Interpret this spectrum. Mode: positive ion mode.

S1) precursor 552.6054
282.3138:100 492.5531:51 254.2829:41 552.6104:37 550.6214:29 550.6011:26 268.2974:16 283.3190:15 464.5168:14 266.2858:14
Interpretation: Ion formula probably C37H78NO+. It comes off at 775 s.

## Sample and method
Organism: Homo sapiens
Mass spectrometer: maXis
Sample: material: cystic fibrosis sputum; clinical group: cystic fibrosis; treatment: culture in medium at set pH; dose: pH 8.5
Data set: WinCF pH Experiment Dec 2015
Accession: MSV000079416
